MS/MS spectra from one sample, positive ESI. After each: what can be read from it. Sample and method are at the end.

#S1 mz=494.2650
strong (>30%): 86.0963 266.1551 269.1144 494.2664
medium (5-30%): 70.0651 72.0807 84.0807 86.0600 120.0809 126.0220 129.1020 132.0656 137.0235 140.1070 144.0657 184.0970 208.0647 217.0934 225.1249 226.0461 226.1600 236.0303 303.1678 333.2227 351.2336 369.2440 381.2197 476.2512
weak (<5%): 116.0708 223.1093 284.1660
Low-mass fragments fit 144.0657 C6H10NO3+, 140.1070 C8H14NO+, 132.0656 C5H10NO3+, 129.1020 C6H13N2O+, 120.0809 C8H10N+, 86.0963 C5H12N+, 86.0600 C4H8NO+, 84.0807 C5H10N+, 72.0807 C4H10N+, 70.0651 C4H8N+. Often a marker: 86.0963 (leucine or isoleucine immonium), 70.0651 (proline immonium); isomers are possible. Formula: undetermined. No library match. Elutes at 5.8 min.

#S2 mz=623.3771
strong (>30%): 229.1548 [C11H21N2O3+]
medium (5-30%): 84.0805 [C5H10N+] 86.0961 [C5H12N+] 206.1175 [C12H16NO2+] 223.1443 [C12H19N2O2+] 353.2187 [C17H29N4O4+]
weak (<5%): 129.1019 [C6H13N2O+]
Likely formula C30H50N6O8 ([M+H]+, ion C30H51N6O8+). Confidence 0.81. Elutes at 5.8 min.

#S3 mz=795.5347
strong (>30%): 155.0813 [C7H11N2O2+] 268.1658 [C13H22N3O3+] 381.2503 470.2968 [C22H40N5O6+]
medium (5-30%): 86.0962 [C5H12N+] 127.0864 [C6H11N2O+] 129.1020 [C6H13N2O+] 199.1803 [C11H23N2O+] 203.1392 [C9H19N2O3+] 215.0819 [C12H11N2O2+] 227.1756 [C12H23N2O2+] 240.1710 [C12H22N3O2+] 300.1958 [C19H26NO2+] 353.2545 494.3331 569.3624 [C22H49N8O9+] 593.4011 [C30H53N6O6+]
weak (<5%): 254.1493 [C12H20N3O3+] 326.2427 346.2041
Tentative composition C39H71N8O9+. Confidence 0.65. Elutes at 5.8 min.

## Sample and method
Species: Burkholderia
Instrument: Orbitrap ID-X
Study design: Lasso peptide biosynthetic gene clusters were expressed in heterologous hosts (Burkholderia, Escherichia coli, Streptomyces coelicolor). Cultures were grown in different media and extracted with several methods, with empty-vector strains as controls.
Medium: 2S4G
Extract: butanol
Method: Orbitrap ID-X LC-MS/MS
Study: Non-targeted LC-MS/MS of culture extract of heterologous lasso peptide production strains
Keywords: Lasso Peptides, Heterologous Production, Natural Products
